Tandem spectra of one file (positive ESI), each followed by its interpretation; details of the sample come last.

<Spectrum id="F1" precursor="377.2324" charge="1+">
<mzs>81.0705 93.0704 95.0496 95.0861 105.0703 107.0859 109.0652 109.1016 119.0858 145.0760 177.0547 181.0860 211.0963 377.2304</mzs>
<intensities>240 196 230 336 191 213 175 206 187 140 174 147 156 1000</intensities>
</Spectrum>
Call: Small ions: 145.0760 C9H9N2+, 119.0858 C9H11+, 109.1016 C8H13+, 109.0652 C7H9O+, 107.0859 C8H11+, 105.0703 C8H9+, 95.0861 C7H11+, 95.0496 C6H7O+, 93.0704 C7H9+. No confident formula. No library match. RT = 10.2 min

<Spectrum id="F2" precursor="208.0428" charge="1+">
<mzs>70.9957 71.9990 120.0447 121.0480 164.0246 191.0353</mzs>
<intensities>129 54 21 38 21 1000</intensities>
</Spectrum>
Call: Ion formula probably C10H10NO2S+. Some main peaks are unassigned, so the spectrum may be mixed. RT = 10.2 min

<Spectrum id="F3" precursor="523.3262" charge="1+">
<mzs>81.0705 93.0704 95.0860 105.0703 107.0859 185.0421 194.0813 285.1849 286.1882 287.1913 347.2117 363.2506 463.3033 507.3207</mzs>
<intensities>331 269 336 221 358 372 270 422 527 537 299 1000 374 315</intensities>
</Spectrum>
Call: Small ions: 107.0859 C8H11+, 105.0703 C8H9+, 95.0860 C7H11+, 93.0704 C7H9+. No confident formula. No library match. RT = 10.2 min

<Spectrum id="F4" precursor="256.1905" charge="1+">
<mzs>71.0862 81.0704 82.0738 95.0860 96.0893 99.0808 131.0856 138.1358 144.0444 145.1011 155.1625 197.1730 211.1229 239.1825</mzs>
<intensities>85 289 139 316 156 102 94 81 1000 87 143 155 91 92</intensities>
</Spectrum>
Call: Ion formula probably C14H26NO3+. Some main peaks are unassigned, so the spectrum may be mixed. RT = 10.3 min

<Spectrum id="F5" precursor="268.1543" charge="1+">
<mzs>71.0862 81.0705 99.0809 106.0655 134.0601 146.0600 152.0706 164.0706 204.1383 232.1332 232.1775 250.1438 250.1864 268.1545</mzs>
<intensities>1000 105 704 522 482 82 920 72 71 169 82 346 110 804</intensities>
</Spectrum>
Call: Ion C14H22NO4+, likely [M+H]+ of C14H21NO4; structure open. Estimated probability 0.74. RT = 10.1 min.
Peak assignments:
71.0862 = C5H11+
81.0705 = C6H9+
99.0809 = C6H11O+
106.0655 = C7H8N+
134.0601 = C8H8NO+
146.0600 = C9H8NO+
152.0706 = C8H10NO2+
164.0706 = C9H10NO2+
204.1383 = C13H18NO+ loss of CH2O2 + H2O
232.1332 = C14H18NO2+ loss of 2 H2O
250.1438 = C14H20NO3+ loss of H2O
268.1545 = precursor

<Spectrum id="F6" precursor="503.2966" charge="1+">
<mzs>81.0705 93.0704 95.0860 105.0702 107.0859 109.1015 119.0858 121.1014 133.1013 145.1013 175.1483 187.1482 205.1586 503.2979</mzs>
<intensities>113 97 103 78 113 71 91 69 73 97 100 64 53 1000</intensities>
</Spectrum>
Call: Ion C27H44NaO7+, likely [M+Na]+ of C27H44O7; structure open. Estimated probability 0.72. RT = 10.1 min.
Peak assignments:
81.0705 = C6H9+
93.0704 = C7H9+
95.0860 = C7H11+
105.0702 = C8H9+
107.0859 = C8H11+
109.1015 = C8H13+
119.0858 = C9H11+
121.1014 = C9H13+
133.1013 = C10H13+
145.1013 = C11H13+
175.1483 = C13H19+
187.1482 = C14H19+
205.1586 = C14H21O+
503.2979 = precursor

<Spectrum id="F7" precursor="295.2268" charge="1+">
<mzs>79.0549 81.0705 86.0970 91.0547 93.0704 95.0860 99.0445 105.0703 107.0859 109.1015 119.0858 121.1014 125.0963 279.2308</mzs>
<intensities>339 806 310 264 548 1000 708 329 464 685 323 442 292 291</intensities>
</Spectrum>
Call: Small ions: 125.0963 C8H13O+, 121.1014 C9H13+, 119.0858 C9H11+, 109.1015 C8H13+, 107.0859 C8H11+, 105.0703 C8H9+, 99.0445 C5H7O2+, 95.0860 C7H11+, 93.0704 C7H9+, 91.0547 C7H7+, 86.0970 C5H12N+. Often a marker: 91.0547 (benzyl or tropylium), 86.0970 (leucine or isoleucine immonium); isomers are possible. No confident formula. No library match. RT = 10.1 min

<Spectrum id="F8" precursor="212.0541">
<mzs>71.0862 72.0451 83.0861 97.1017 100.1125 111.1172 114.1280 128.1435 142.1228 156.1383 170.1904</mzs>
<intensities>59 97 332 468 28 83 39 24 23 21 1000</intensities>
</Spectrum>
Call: No confident formula. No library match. RT = 9.9 min

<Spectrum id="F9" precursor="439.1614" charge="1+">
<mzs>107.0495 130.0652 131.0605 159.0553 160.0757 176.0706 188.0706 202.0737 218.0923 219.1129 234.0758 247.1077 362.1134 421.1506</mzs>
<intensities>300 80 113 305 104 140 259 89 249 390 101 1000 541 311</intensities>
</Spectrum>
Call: Tentatively O-thaxtomin A, CN1C(=O)C(O)(Cc2ccccc2O)N(C)C(=O)C1Cc1c[nH]c2cccc([N+](=O)[O-])c12 or a related isomer (C22H22N4O6, [M+H]+). Class: Carboxylic acids and derivatives. Estimated probability 0.51. RT = 10.0 min.
Peak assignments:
107.0495 = C7H7O+
130.0652 = C9H8N+
131.0605 = C8H7N2+
159.0553 = C9H7N2O+
160.0757 = C10H10NO+
176.0706 = C10H10NO2+
188.0706 = C11H10NO2+
218.0923 = C11H12N3O2+
219.1129 = C12H15N2O2+
234.0758 = C12H12NO4+
247.1077 = C13H15N2O3+
362.1134 = C20H16N3O4+ loss of C2H7NO2
421.1506 = C22H21N4O5+ loss of H2O

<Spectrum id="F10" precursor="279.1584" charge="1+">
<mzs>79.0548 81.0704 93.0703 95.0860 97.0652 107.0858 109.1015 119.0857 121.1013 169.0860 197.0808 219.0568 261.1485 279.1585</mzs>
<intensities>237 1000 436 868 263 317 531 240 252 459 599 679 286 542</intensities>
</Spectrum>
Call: Mass differences fit H2O to 261.1485. Small ions: 121.1013 C9H13+, 119.0857 C9H11+, 109.1015 C8H13+, 107.0858 C8H11+, 97.0652 C6H9O+, 95.0860 C7H11+, 93.0703 C7H9+, 81.0704 C6H9+, 79.0548 C6H7+. No confident formula. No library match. RT = 10.0 min

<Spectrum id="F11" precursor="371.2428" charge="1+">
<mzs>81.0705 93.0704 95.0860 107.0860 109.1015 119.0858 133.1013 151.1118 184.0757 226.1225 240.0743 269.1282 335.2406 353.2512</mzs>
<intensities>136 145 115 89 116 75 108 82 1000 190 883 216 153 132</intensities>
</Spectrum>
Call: Small ions: 151.1118 C10H15O+, 133.1013 C10H13+, 119.0858 C9H11+, 109.1015 C8H13+, 107.0860 C8H11+, 95.0860 C7H11+, 93.0704 C7H9+, 81.0705 C6H9+. No confident formula. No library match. RT = 9.8 min

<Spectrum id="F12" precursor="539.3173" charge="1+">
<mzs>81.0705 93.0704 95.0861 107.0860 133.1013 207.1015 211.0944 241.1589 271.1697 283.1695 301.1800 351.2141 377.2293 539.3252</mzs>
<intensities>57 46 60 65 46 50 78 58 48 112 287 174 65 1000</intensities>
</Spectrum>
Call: Small ions: 133.1013 C10H13+, 107.0860 C8H11+, 95.0861 C7H11+, 93.0704 C7H9+. No confident formula. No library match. RT = 10.2 min

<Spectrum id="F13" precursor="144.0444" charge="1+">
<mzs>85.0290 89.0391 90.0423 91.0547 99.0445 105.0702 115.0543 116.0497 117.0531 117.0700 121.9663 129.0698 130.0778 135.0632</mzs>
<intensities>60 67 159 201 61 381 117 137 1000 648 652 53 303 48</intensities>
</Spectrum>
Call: Composition C9H6NO+; not identified further. This ion alone may not settle the call. Some main peaks are unassigned, so the spectrum may be mixed. RT = 10.3 min

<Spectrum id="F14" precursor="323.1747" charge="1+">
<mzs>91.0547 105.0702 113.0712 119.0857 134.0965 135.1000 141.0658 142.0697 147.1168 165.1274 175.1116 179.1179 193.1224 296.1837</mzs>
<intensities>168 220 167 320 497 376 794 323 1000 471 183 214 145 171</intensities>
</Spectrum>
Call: Small ions: 165.1274 C11H17O+, 147.1168 C11H15+, 141.0658 C6H9N2O2+, 134.0965 C9H12N+, 119.0857 C9H11+, 113.0712 C5H9N2O+, 105.0702 C8H9+, 91.0547 C7H7+. Often a marker: 91.0547 (benzyl or tropylium); isomers are possible. Ranked ion formulas (unconfirmed): C20H23N2O2+ 0.12. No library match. RT = 10.3 min

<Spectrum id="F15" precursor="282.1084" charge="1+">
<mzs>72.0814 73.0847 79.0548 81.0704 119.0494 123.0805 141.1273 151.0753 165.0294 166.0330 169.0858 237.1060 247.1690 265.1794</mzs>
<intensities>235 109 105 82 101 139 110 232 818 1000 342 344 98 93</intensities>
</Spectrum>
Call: Small ions: 165.0294 C7H5N2O3+, 141.1273 C9H17O+, 123.0805 C8H11O+, 81.0704 C6H9+, 79.0548 C6H7+. No confident formula. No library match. RT = 10.3 min

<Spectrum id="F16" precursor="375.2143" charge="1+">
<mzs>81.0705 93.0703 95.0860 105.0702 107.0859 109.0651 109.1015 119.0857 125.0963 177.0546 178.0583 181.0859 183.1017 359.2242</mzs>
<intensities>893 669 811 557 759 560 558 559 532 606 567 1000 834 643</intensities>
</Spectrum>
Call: Ion formula probably C20H32NaO5+. Estimated probability 0.68. RT = 10.3 min.
Peak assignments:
81.0705 = C6H9+
93.0703 = C7H9+
95.0860 = C7H11+
105.0702 = C8H9+
107.0859 = C8H11+
109.0651 = C7H9O+
109.1015 = C8H13+
119.0857 = C9H11+
125.0963 = C8H13O+
177.0546 = C10H9O3+
181.0859 = C10H13O3+
183.1017 = C10H15O3+

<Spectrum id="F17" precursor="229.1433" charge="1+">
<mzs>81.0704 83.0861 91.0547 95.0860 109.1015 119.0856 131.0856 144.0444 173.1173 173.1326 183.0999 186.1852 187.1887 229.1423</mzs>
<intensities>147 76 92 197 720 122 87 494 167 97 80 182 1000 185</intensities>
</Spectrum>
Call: Ion formula probably C12H21O4+. RT = 10.2 min

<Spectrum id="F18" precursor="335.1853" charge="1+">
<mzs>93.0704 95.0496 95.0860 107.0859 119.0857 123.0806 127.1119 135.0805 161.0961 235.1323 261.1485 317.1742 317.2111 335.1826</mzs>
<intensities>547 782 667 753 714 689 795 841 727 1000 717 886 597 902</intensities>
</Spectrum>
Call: Mass differences fit H2O to 317.1742. Small ions: 161.0961 C11H13O+, 135.0805 C9H11O+, 127.1119 C8H15O+, 123.0806 C8H11O+, 119.0857 C9H11+, 107.0859 C8H11+, 95.0860 C7H11+, 95.0496 C6H7O+, 93.0704 C7H9+. No confident formula. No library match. RT = 10.1 min

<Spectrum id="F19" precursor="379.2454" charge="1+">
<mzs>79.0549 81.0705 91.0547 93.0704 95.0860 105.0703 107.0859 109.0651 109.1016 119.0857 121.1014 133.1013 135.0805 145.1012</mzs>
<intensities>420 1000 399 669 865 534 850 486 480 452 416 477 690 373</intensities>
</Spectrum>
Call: Small ions: 145.1012 C11H13+, 135.0805 C9H11O+, 133.1013 C10H13+, 121.1014 C9H13+, 119.0857 C9H11+, 109.1016 C8H13+, 109.0651 C7H9O+, 107.0859 C8H11+, 105.0703 C8H9+, 95.0860 C7H11+, 93.0704 C7H9+, 91.0547 C7H7+. Often a marker: 91.0547 (benzyl or tropylium); isomers are possible. No confident formula. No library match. RT = 10.0 min

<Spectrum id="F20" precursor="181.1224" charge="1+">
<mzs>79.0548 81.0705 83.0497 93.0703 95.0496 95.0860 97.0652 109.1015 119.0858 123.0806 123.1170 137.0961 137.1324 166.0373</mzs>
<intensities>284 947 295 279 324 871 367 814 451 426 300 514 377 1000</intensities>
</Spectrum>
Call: Ion C11H17O2+, likely [M+H]+ of C11H16O2; structure open. Estimated probability 0.76. RT = 9.9 min.
Peak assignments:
79.0548 = C6H7+
81.0705 = C6H9+
83.0497 = C5H7O+ loss of C6H10O
93.0703 = C7H9+ loss of C4H8O2
95.0496 = C6H7O+ loss of C5H10O
95.0860 = C7H11+ loss of C4H6O2
97.0652 = C6H9O+ loss of C5H8O
109.1015 = C8H13+ loss of C3H4O2
119.0858 = C9H11+ loss of C2H6O2
123.0806 = C8H11O+ loss of C3H6O
123.1170 = C9H15+ loss of C2H2O2
137.0961 = C9H13O+ loss of C2H4O
137.1324 = C10H17+ loss of CO2

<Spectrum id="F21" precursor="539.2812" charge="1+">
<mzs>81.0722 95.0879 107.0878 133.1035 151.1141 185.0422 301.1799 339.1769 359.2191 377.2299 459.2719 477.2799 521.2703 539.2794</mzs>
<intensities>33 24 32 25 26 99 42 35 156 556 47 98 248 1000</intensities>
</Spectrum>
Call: Mass differences fit C6H10O5 to 377.2299, C6H12O6 to 359.2191. No confident formula. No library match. RT = 9.9 min

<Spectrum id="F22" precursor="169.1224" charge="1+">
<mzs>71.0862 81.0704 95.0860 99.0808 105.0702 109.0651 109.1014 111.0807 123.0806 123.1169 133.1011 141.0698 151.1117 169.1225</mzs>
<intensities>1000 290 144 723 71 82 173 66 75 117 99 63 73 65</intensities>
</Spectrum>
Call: Ion C10H17O2+, likely [M+H]+ of C10H16O2; structure open. Estimated probability 0.85. RT = 10.3 min.
Peak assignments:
71.0862 = C5H11+ loss of C5H6O2
81.0704 = C6H9+ loss of C4H8O2
95.0860 = C7H11+ loss of C3H6O2
99.0808 = C6H11O+ loss of C4H6O
105.0702 = C8H9+ loss of C2H8O2
109.0651 = C7H9O+ loss of C3H8O
109.1014 = C8H13+ loss of C2H4O2
111.0807 = C7H11O+ loss of C3H6O
123.0806 = C8H11O+ loss of C2H6O
123.1169 = C9H15+ loss of CH2O2
133.1011 = C10H13+ loss of 2 H2O
151.1117 = C10H15O+ loss of H2O
169.1225 = precursor

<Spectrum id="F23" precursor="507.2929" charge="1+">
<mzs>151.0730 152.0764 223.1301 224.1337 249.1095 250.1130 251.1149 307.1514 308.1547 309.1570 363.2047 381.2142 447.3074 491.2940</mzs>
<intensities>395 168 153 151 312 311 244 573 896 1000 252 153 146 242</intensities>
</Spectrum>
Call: No confident formula. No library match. RT = 10.4 min

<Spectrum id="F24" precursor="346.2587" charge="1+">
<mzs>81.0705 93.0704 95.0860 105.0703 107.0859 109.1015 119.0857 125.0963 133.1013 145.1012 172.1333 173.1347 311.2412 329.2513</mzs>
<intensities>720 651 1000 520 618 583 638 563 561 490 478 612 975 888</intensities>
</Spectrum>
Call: Ion formula probably C18H36NO5+. Estimated probability 0.62. RT = 10.3 min.
Peak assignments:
81.0705 = C6H9+
93.0704 = C7H9+
95.0860 = C7H11+
105.0703 = C8H9+
107.0859 = C8H11+
109.1015 = C8H13+
119.0857 = C9H11+
125.0963 = C8H13O+
133.1013 = C10H13+
145.1012 = C11H13+
172.1333 = C9H18NO2+

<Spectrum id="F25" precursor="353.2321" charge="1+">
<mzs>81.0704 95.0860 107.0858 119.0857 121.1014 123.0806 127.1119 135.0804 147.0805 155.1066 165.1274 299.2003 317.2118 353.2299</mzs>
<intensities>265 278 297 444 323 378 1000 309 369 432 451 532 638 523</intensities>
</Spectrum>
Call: Mass differences fit 2 H2O to 317.2118, 3 H2O to 299.2003. Ranked ion formulas (unconfirmed): C20H33O5+ 0.88. Under C20H33O5+: fragments: 317.2118 C20H29O3+, 299.2003 C20H27O2+, 165.1274 C11H17O+, 155.1066 C9H15O2+, 147.0805 C10H11O+, 135.0804 C9H11O+, 127.1119 C8H15O+, 123.0806 C8H11O+, 121.1014 C9H13+, 119.0857 C9H11+, 107.0858 C8H11+, 95.0860 C7H11+, 81.0704 C6H9+. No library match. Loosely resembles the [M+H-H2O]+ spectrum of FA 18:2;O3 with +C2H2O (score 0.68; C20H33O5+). RT = 10.0 min

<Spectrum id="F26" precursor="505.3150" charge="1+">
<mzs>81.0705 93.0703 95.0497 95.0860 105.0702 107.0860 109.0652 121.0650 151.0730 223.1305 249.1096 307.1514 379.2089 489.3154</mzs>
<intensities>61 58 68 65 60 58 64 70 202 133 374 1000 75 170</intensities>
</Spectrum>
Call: Ion formula probably C29H45O7+. A better scan would help confirm this. RT = 10.0 min

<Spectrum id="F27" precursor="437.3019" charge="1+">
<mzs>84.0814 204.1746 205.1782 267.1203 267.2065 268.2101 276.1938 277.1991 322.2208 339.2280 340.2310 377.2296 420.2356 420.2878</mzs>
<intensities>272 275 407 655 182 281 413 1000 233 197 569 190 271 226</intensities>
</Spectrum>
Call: Composition C24H41N2O5+; not identified further. A better scan would help confirm this. RT = 9.9 min

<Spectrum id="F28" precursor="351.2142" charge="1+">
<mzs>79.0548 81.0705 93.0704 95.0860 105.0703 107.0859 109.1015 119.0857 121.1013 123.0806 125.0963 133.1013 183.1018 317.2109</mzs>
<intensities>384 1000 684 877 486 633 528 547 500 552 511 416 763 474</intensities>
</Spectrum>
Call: Ion formula probably C18H32NaO5+. Estimated probability 0.58. RT = 10.2 min.
Peak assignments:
79.0548 = C6H7+
81.0705 = C6H9+
93.0704 = C7H9+
95.0860 = C7H11+
105.0703 = C8H9+
107.0859 = C8H11+
109.1015 = C8H13+
119.0857 = C9H11+
121.1013 = C9H13+
123.0806 = C8H11O+
125.0963 = C8H13O+
133.1013 = C10H13+
183.1018 = C10H15O3+

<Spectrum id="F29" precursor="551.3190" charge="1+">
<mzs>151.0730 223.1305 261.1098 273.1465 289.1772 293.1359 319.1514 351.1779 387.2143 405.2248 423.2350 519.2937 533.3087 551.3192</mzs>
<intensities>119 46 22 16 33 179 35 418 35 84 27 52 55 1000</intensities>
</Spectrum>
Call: Ion C28H48NaO9+, likely [M+Na]+ of C28H48O9; structure open. Estimated probability 0.78. RT = 10.0 min.
Peak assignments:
151.0730 = C7H12NaO2+
223.1305 = C11H20NaO3+
261.1098 = C13H18NaO4+
289.1772 = C16H26NaO3+
293.1359 = C14H22NaO5+
319.1514 = C16H24NaO5+
351.1779 = C17H28NaO6+
387.2143 = C21H32NaO5+
405.2248 = C21H34NaO6+
423.2350 = C21H36NaO7+
519.2937 = C27H44NaO8+ loss of CH4O
533.3087 = C28H46NaO8+ loss of H2O
551.3192 = precursor

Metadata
Organism or sample type: Streptomyces scabies
Mass spectrometer: Q Exactive
Extract: methanol
Genotype: wild type
Medium: OBA
Project: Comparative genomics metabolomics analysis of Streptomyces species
